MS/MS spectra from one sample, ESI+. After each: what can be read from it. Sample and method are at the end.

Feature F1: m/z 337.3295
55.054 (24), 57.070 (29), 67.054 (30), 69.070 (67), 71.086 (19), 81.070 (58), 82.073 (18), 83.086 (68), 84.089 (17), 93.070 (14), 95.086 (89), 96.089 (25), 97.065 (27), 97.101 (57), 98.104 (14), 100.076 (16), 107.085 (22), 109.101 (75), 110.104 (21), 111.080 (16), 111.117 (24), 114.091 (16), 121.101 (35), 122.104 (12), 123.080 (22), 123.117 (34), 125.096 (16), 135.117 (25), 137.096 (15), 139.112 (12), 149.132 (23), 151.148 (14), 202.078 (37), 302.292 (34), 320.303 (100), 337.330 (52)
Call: Best ion formula, uncertain: C22H42NO+. What was isolated is the M+1 isotope of that ion. Eluted at 715 s.

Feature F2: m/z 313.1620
57.070 (4, C4H9+), 69.070 (8, C5H9+), 71.085 (4, C5H11+), 80.023 (4), 81.070 (4, C6H9+), 83.086 (8, C6H11+), 85.065 (4, C5H9O+), 95.047 (5, C4H8NaO+), 95.085 (11, C7H11+), 97.065 (8, C6H9O+), 101.060 (4, C5H9O2+), 107.085 (5, C8H11+), 109.065 (5, C7H9O+), 109.101 (21, C8H13+), 111.044 (5, C6H7O2+), 111.080 (4, C7H11O+), 113.060 (5, C6H9O2+), 121.101 (5), 123.042 (23, C5H8NaO2+), 123.080 (8), 123.117 (7, C9H15+), 125.096 (5, C8H13O+), 135.117 (4, C10H15+), 137.057 (4, C6H10NaO2+), 137.096 (5), 138.065 (10), 149.132 (6, C11H17+), 151.148 (4, C11H19+), 169.086 (5, C9H13O3+), 181.083 (63, C8H14NaO3+), 183.063 (30, C7H12NaO4+), 195.099 (9, C9H16NaO3+), 197.078 (7, C8H14NaO4+), 202.078 (15), 255.120 (14, C11H20NaO5+ loss of C3H6O), 313.162 (100, C14H26NaO6+ precursor)
Call: Likely formula C14H26O6 ([M+Na]+, ion C14H26NaO6+). Eluted at 717 s.

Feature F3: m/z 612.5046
69.070 (14, C5H9+), 71.086 (26, C5H11+), 73.065 (8, C4H9O+), 81.070 (6, C6H9+), 83.086 (13, C6H11+), 85.101 (20, C6H13+), 87.044 (8, C4H7O2+), 89.060 (100), 95.086 (13, C7H11+), 97.065 (16, C6H9O+), 97.101 (12, C7H13+), 99.044 (10, C5H7O2+), 99.080 (5, C6H11O+), 101.060 (7, C5H9O2+), 107.085 (4, C8H11+), 109.065 (6, C7H9O+), 109.101 (15, C8H13+), 111.080 (6, C7H11O+), 111.117 (8, C8H15+), 113.060 (10, C6H9O2+), 115.075 (6, C6H11O2+), 117.091 (5, C6H13O2+), 121.101 (6), 123.042 (7), 123.080 (14), 123.117 (10, C9H15+), 130.086 (8), 133.086 (59), 137.096 (5), 177.112 (19), 202.078 (19), 255.232 (4, C16H31O2+), 313.310 (5, C20H41O2+), 371.228 (5, C16H35O9+), 595.478 (12, C32H67O9+ loss of NH3), 612.507 (4, C32H70NO9+ precursor)
Call: Likely formula C32H66O9 ([M+NH4]+, ion C32H70NO9+). Eluted at 718 s.
Candidates for C32H66O9 [M+NH4]+, with the chance of each: CCCCCCCCCCCCCCCCOCCOCCOCCOCCOCCOCCOCCOCCO (47%); something else (53%)

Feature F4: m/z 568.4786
69.070 (8, C5H9+), 71.086 (28, C5H11+), 73.065 (7, C4H9O+), 81.070 (5, C6H9+), 83.086 (10, C6H11+), 85.065 (4), 85.101 (21, C6H13+), 87.044 (5, C4H7O2+), 89.060 (100), 95.086 (8, C7H11+), 97.065 (11, C6H9O+), 97.101 (10, C7H13+), 99.044 (10, C5H7O2+), 101.060 (6, C5H9O2+), 109.101 (11, C8H13+), 111.080 (7, C7H11O+), 111.117 (7, C8H15+), 113.060 (8, C6H9O2+), 115.075 (4, C6H11O2+), 117.091 (5, C6H13O2+), 121.101 (5), 123.042 (6), 123.080 (10), 123.117 (6, C9H15+), 125.096 (3), 130.086 (7), 133.086 (51), 137.096 (5), 151.148 (4), 177.112 (18), 202.078 (19), 313.310 (5), 327.202 (11, C14H31O8+), 357.337 (3), 515.446 (3), 551.452 (13, C30H63O8+ loss of NH3)
Call: Tentatively CCCCCCCCCCCCCCCCOCCOCCOCCOCCOCCOCCOCCO or a related isomer (C30H62O8, [M+NH4]+). Class: Organooxygen compounds. Eluted at 719 s.
Candidates for C30H62O8 [M+NH4]+, with the chance of each: CCCCCCCCCCCCCCCCOCCOCCOCCOCCOCCOCCOCCO (63%); something else (37%)

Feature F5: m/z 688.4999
81.070 (46, C6H9+), 83.086 (63, C6H11+), 85.065 (22, C5H9O+), 85.101 (21, C6H13+), 89.060 (33), 93.070 (20, C7H9+), 95.085 (82, C7H11+), 97.065 (100, C6H9O+), 97.101 (56, C7H13+), 99.044 (64, C5H7O2+), 99.080 (25, C6H11O+), 101.060 (39, C5H9O2+), 107.085 (33, C8H11+), 109.065 (33, C7H9O+), 109.101 (80, C8H13+), 111.080 (35, C7H11O+), 111.117 (18, C8H15+), 113.060 (53, C6H9O2+), 115.075 (33, C6H11O2+), 121.101 (35), 123.042 (41), 123.080 (79), 123.117 (50, C9H15+), 125.096 (63, C8H13O+), 131.070 (18, C6H11O3+), 135.117 (18, C10H15+), 137.096 (29), 171.101 (25, C9H15O3+), 189.112 (40, C9H17O4+), 202.078 (54), 227.128 (93, C12H19O4+), 313.274 (25, C19H37O3+), 397.222 (55), 415.233 (35, C21H35O8+), 483.368 (55, C28H51O6+), 653.462 (46, C37H65O9+ loss of H2O + NH3)
Call: Best ion formula, uncertain: C37H70NO10+. Eluted at 709 s.

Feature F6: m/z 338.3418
55.054 (15, C4H7+), 57.070 (33, C4H9+), 67.054 (7, C5H7+), 69.070 (46, C5H9+), 71.086 (25, C5H11+), 81.070 (30, C6H9+), 83.086 (58, C6H11+), 85.101 (19, C6H13+), 86.060 (9, C4H8NO+), 93.070 (8, C7H9+), 95.086 (31, C7H11+), 97.065 (15, C6H9O+), 97.101 (51, C7H13+), 100.076 (18, C5H10NO+), 107.085 (11, C8H11+), 109.101 (25, C8H13+), 111.080 (14, C7H11O+), 111.117 (25, C8H15+), 114.091 (21, C6H12NO+), 121.101 (21), 123.117 (14, C9H15+), 125.096 (11, C8H13O+), 125.132 (8, C9H17+), 128.107 (15, C7H14NO+), 135.117 (21, C10H15+), 137.133 (9, C10H17+), 139.112 (8, C9H15O+), 142.123 (9, C8H16NO+), 149.132 (18, C11H17+), 156.138 (7, C9H18NO+), 163.148 (11, C12H19+), 177.164 (6, C13H21+), 202.078 (33), 303.305 (26, C22H39+ loss of H2O + NH3), 321.315 (35, C22H41O+ loss of NH3), 338.342 (100, C22H44NO+ precursor)
Call: Likely formula C22H43NO ([M+H]+, ion C22H44NO+). Eluted at 714 s.

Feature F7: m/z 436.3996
55.054 (9, C4H7+), 57.033 (7, C3H5O+), 57.070 (37, C4H9+), 59.049 (11, C3H7O+), 69.070 (15, C5H9+), 71.049 (7, C4H7O+), 71.086 (32, C5H11+), 73.065 (11, C4H9O+), 81.070 (6, C6H9+), 83.086 (15, C6H11+), 85.065 (7, C5H9O+), 85.101 (22, C6H13+), 89.060 (100), 95.086 (15, C7H11+), 97.065 (30, C6H9O+), 97.101 (11, C7H13+), 99.044 (26, C5H7O2+), 99.080 (8, C6H11O+), 101.060 (10, C5H9O2+), 101.096 (8, C6H13O+), 109.065 (7, C7H9O+), 109.101 (22, C8H13+), 111.080 (10, C7H11O+), 113.060 (17, C6H9O2+), 115.075 (9, C6H11O2+), 121.101 (7), 123.080 (19), 123.117 (7, C9H15+), 130.086 (8), 133.086 (27), 145.122 (12, C8H17O2+), 177.112 (8), 195.123 (25, C8H19O5+), 202.078 (23), 251.185 (11, C12H27O5+), 419.373 (22, C24H51O5+ loss of NH3)
Call: Tentatively 2-[2-[2-(2-hexadecoxyethoxy)ethoxy]ethoxy]ethanol, CCCCCCCCCCCCCCCCOCCOCCOCCOCCO or a related isomer (C24H50O5, [M+NH4]+). Class: Organooxygen compounds. This scan alone may not settle the call. Eluted at 723 s.
Candidates for C24H50O5 [M+NH4]+, with the chance of each: 2-[2-[2-(2-hexadecoxyethoxy)ethoxy]ethoxy]ethanol, CCCCCCCCCCCCCCCCOCCOCCOCCOCCO (38%); something else (62%)

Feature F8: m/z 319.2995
55.054 (11, C4H7+), 59.049 (10, C3H7O+), 67.054 (38, C5H7+), 69.070 (24, C5H9+), 81.070 (70, C6H9+), 83.086 (23, C6H11+), 85.065 (15, C5H9O+), 89.060 (11), 93.070 (12, C7H9+), 95.086 (90, C7H11+), 97.065 (59, C6H9O+), 99.044 (24), 99.080 (23, C6H11O+), 101.060 (26), 107.085 (20, C8H11+), 109.065 (16, C7H9O+), 109.101 (73, C8H13+), 111.044 (11), 111.080 (14, C7H11O+), 113.060 (43), 115.075 (22), 119.085 (10, C9H11+), 121.101 (28), 123.080 (34), 123.117 (39, C9H15+), 125.060 (11), 125.096 (11, C8H13O+), 127.075 (16), 135.117 (16, C10H15+), 137.096 (17), 137.132 (20, C10H17+), 149.133 (16, C11H17+), 151.148 (10, C11H19+), 202.078 (28), 301.289 (18, C22H37+ loss of H2O), 319.300 (100, C22H39O+ precursor)
Call: Likely formula C22H40O2 ([M+H-H2O]+, ion C22H39O+). Class: Fatty Acyls. Eluted at 717 s.

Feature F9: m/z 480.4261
55.054 (6, C4H7+), 57.070 (29, C4H9+), 59.049 (11, C3H7O+), 69.070 (14, C5H9+), 71.086 (30, C5H11+), 73.065 (8, C4H9O+), 81.070 (8, C6H9+), 83.086 (12, C6H11+), 85.065 (5, C5H9O+), 85.101 (22, C6H13+), 89.060 (100), 95.086 (16, C7H11+), 97.065 (31, C6H9O+), 97.101 (11, C7H13+), 99.044 (21, C5H7O2+), 99.080 (6, C6H11O+), 101.060 (14, C5H9O2+), 109.065 (8, C7H9O+), 109.101 (13, C8H13+), 111.080 (9, C7H11O+), 111.117 (7, C8H15+), 113.060 (16, C6H9O2+), 115.075 (9, C6H11O2+), 121.101 (7), 123.042 (6), 123.080 (16), 123.117 (8, C9H15+), 125.060 (5, C7H9O2+), 130.086 (10), 133.086 (56), 137.096 (7), 177.112 (14), 202.078 (17), 239.149 (20, C10H23O6+), 463.399 (27, C26H55O6+ loss of NH3), 463.416 (6)
Call: Tentatively 2-[2-[2-[2-(2-hexadecoxyethoxy)ethoxy]ethoxy]ethoxy]ethanol, CCCCCCCCCCCCCCCCOCCOCCOCCOCCOCCO or a related isomer (C26H54O6, [M+NH4]+). Eluted at 722 s.
Candidates for C26H54O6 [M+NH4]+, with the chance of each: 2-[2-[2-[2-(2-hexadecoxyethoxy)ethoxy]ethoxy]ethoxy]ethanol, CCCCCCCCCCCCCCCCOCCOCCOCCOCCOCCO (41%); something else (59%)

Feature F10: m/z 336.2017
55.054 (23, C4H7+), 57.070 (18, C4H9+), 59.049 (18, C3H7O+), 67.054 (25, C5H7+), 69.070 (48, C5H9+), 81.070 (59, C6H9+), 83.086 (53, C6H11+), 85.065 (13, C5H9O+), 95.085 (77, C7H11+), 97.065 (100, C6H9O+), 97.101 (41, C7H13+), 99.044 (43, C5H7O2+), 99.080 (19, C6H11O+), 101.060 (87, C5H9O2+), 107.085 (17, C8H11+), 109.065 (32, C7H9O+), 109.101 (47, C8H13+), 111.044 (20, C6H7O2+), 111.080 (19, C7H11O+), 111.117 (17, C8H15+), 113.060 (27, C6H9O2+), 114.091 (12), 115.075 (79, C6H11O2+), 121.101 (28), 123.080 (71), 123.117 (27, C9H15+), 125.060 (24, C7H9O2+), 127.075 (13, C7H11O2+), 135.117 (19, C10H15+), 137.096 (13), 145.050 (13, C6H9O4+), 157.086 (14, C8H13O3+), 169.086 (36, C9H13O3+), 202.078 (37), 301.289 (26), 319.300 (63)
Call: Likely formula C15H26O7 ([M+NH4]+, ion C15H30NO7+). Eluted at 713 s.

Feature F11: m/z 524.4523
57.070 (21, C4H9+), 59.049 (8, C3H7O+), 67.054 (5, C5H7+), 69.070 (17, C5H9+), 71.049 (5, C4H7O+), 71.086 (31, C5H11+), 73.065 (11, C4H9O+), 81.070 (8, C6H9+), 83.085 (11, C6H11+), 85.065 (5, C5H9O+), 85.101 (20, C6H13+), 89.060 (100), 93.070 (6, C7H9+), 95.085 (18, C7H11+), 97.065 (34, C6H9O+), 97.101 (11, C7H13+), 99.044 (23, C5H7O2+), 99.080 (5, C6H11O+), 101.060 (14, C5H9O2+), 109.065 (7, C7H9O+), 109.101 (15, C8H13+), 111.080 (10, C7H11O+), 113.060 (14, C6H9O2+), 115.075 (6, C6H11O2+), 121.101 (6), 123.042 (8), 123.080 (16), 123.117 (8, C9H15+), 125.060 (6, C7H9O2+), 130.086 (6), 133.086 (56), 137.096 (8), 177.112 (16), 202.078 (41), 283.175 (14, C12H27O7+), 507.425 (20, C28H59O7+ loss of NH3)
Call: Tentatively CCCCCCCCCCCCCCCCOCCOCCOCCOCCOCCOCCO or a related isomer (C28H58O7, [M+NH4]+). Eluted at 721 s.
Candidates for C28H58O7 [M+NH4]+, with the chance of each: CCCCCCCCCCCCCCCCOCCOCCOCCOCCOCCOCCO (24%); something else (76%)

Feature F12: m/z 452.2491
55.054 (20, C4H7+), 57.034 (20, C3H5O+), 57.070 (20, C4H9+), 59.049 (28, C3H7O+), 67.054 (17, C5H7+), 69.070 (34, C5H9+), 71.049 (24, C4H7O+), 71.086 (25, C5H11+), 73.065 (21, C4H9O+), 81.070 (27, C6H9+), 83.086 (26, C6H11+), 85.028 (15, C4H5O2+), 85.065 (25, C5H9O+), 85.101 (17, C6H13+), 87.044 (19, C4H7O2+), 89.060 (65, C4H9O2+), 95.086 (40, C7H11+), 97.065 (100, C6H9O+), 99.044 (84, C5H7O2+), 99.080 (22, C6H11O+), 101.060 (43, C5H9O2+), 107.086 (16, C8H11+), 109.065 (23, C7H9O+), 109.101 (32, C8H13+), 111.044 (15, C6H7O2+), 111.080 (30, C7H11O+), 113.060 (56, C6H9O2+), 115.075 (27, C6H11O2+), 121.101 (20), 123.080 (51), 123.117 (18, C9H15+), 131.070 (19, C6H11O3+), 133.086 (26, C6H13O3+), 137.096 (15), 155.070 (15, C8H11O3+), 202.078 (50)
Call: Best ion formula, uncertain: C20H38NO10+. This ion alone may not settle the call. Eluted at 703 s.

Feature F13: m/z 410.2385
55.054 (17, C4H7+), 57.034 (19, C3H5O+), 59.049 (26, C3H7O+), 67.054 (15, C5H7+), 69.070 (37, C5H9+), 71.049 (15, C4H7O+), 73.065 (13, C4H9O+), 81.070 (19, C6H9+), 83.086 (18, C6H11+), 85.028 (16, C4H5O2+), 85.065 (16, C5H9O+), 93.070 (10, C7H9+), 95.086 (42, C7H11+), 97.065 (100, C6H9O+), 99.044 (58, C5H7O2+), 99.080 (21, C6H11O+), 101.060 (55, C5H9O2+), 107.085 (10, C8H11+), 109.065 (34, C7H9O+), 109.101 (26, C8H13+), 111.044 (13, C6H7O2+), 111.080 (22, C7H11O+), 113.060 (57, C6H9O2+), 115.075 (43, C6H11O2+), 121.101 (17), 123.042 (12), 123.080 (45), 123.117 (14, C9H15+), 125.060 (19, C7H9O2+), 125.096 (11, C8H13O+), 127.075 (13, C7H11O2+), 131.070 (36, C6H11O3+), 137.096 (15), 141.091 (13, C8H13O2+), 169.086 (12, C9H13O3+), 202.078 (71)
Call: Likely formula C18H32O9 ([M+NH4]+, ion C18H36NO9+). Eluted at 716 s.

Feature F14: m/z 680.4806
81.070 (6, C6H9+), 83.049 (4, C5H7O+), 83.086 (6, C6H11+), 85.065 (4), 95.085 (15, C7H11+), 97.065 (25, C6H9O+), 97.101 (4, C7H13+), 99.044 (15), 99.080 (5, C6H11O+), 101.060 (8), 107.085 (5, C8H11+), 109.065 (5, C7H9O+), 109.101 (12, C8H13+), 111.080 (6, C7H11O+), 113.060 (11), 115.075 (6), 121.101 (8), 123.042 (7), 123.080 (16), 123.117 (7, C9H15+), 125.096 (4, C8H13O+), 135.117 (4), 137.096 (6), 139.075 (4), 185.117 (7), 202.078 (18), 383.141 (14, C22H24O4P+), 439.203 (44, C26H32O4P+), 495.266 (100, C30H40O4P+), 496.269 (4), 550.317 (4), 551.329 (59, C34H48O4P+), 606.379 (3), 607.391 (61, C38H56O4P+ loss of C4H11N), 662.442 (5), 663.454 (55, C42H64O4P+ loss of NH3)
Call: Tentatively Tris(2,4-di-tert-butylphenyl)phosphate, CC(C)(C)c1ccc(OP(=O)(Oc2ccc(C(C)(C)C)cc2C(C)(C)C)Oc2ccc(C(C)(C)C)cc2C(C)(C)C)c(C(C)(C)C)c1 or a related isomer (C42H63O4P, [M+NH4]+). Eluted at 712 s.
Candidates for C42H63O4P [M+NH4]+, with the chance of each: Tris(2,4-di-tert-butylphenyl)phosphate, CC(C)(C)c1ccc(OP(=O)(Oc2ccc(C(C)(C)C)cc2C(C)(C)C)Oc2ccc(C(C)(C)C)cc2C(C)(C)C)c(C(C)(C)C)c1 (43%); something else (57%)

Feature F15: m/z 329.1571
64.016 (4), 69.070 (3, C5H9+), 80.023 (8), 83.010 (2, C2H4NaO2+), 83.086 (3, C6H11+), 95.047 (6, C4H8NaO+), 95.085 (5, C7H11+), 97.065 (6, C6H9O+), 99.044 (3, C5H7O2+), 101.060 (5, C5H9O2+), 109.065 (3, C7H9O+), 109.101 (5, C8H13+), 111.044 (3, C6H7O2+), 111.080 (3, C7H11O+), 113.060 (6, C6H9O2+), 121.062 (3, C6H10NaO+), 121.101 (2), 123.042 (24, C5H8NaO2+), 123.080 (6), 123.117 (3, C9H15+), 125.021 (4, C4H6NaO3+), 125.096 (2, C8H13O+), 136.049 (2), 137.057 (24, C6H10NaO2+), 138.065 (10), 165.052 (4, C7H10NaO3+), 169.086 (2, C9H13O3+), 181.084 (10, C8H14NaO3+), 183.063 (31, C7H12NaO4+), 195.099 (2, C9H16NaO3+), 197.078 (19, C8H14NaO4+), 202.078 (20), 203.081 (2), 239.089 (3, C10H16NaO5+ loss of C4H10O2), 255.120 (47, C11H20NaO5+ loss of C3H6O2), 329.157 (100, C14H26NaO7+ precursor)
Call: Likely formula C14H26O7 ([M+Na]+, ion C14H26NaO7+). Eluted at 716 s.

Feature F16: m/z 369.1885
69.070 (12, C5H9+), 81.070 (9, C6H9+), 83.086 (9, C6H11+), 95.086 (19, C7H11+), 97.065 (16, C6H9O+), 99.044 (13, C5H7O2+), 101.060 (9, C5H9O2+), 107.086 (8, C8H11+), 109.065 (8, C7H9O+), 109.101 (19, C8H13+), 111.044 (7, C6H7O2+), 111.080 (10, C7H11O+), 113.060 (11, C6H9O2+), 121.101 (12), 123.042 (53, C5H8NaO2+), 123.080 (32), 123.117 (11, C9H15+), 125.096 (7, C8H13O+), 137.057 (16, C6H10NaO2+), 137.096 (10), 177.088 (7, C9H14NaO2+), 179.068 (8, C8H12NaO3+), 181.083 (25, C8H14NaO3+), 183.063 (24, C7H12NaO4+), 195.099 (13, C9H16NaO3+), 197.078 (18, C8H14NaO4+), 202.078 (25), 209.078 (27, C9H14NaO4+), 221.115 (16, C11H18NaO3+), 223.094 (9, C10H16NaO4+), 237.110 (33, C11H18NaO4+), 251.125 (7, C12H20NaO4+), 255.120 (10, C11H20NaO5+), 295.152 (16, C14H24NaO5+ loss of C3H6O2), 311.147 (7, C14H24NaO6+ loss of C3H6O), 369.189 (100, C17H30NaO7+ precursor)
Call: Likely formula C17H30O7 ([M+Na]+, ion C17H30NaO7+). Eluted at 715 s.

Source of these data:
Mass spectrometer: Orbitrap Exploris 120
Preparation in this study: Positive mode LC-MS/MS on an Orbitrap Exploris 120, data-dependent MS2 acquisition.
Run details: method: positive mode, MS2, Orbitrap Exploris 120; material: algal extract mixed with marine dissolved organic matter
Project: DOM Interlab LCMS Study - Lab 19
Tags: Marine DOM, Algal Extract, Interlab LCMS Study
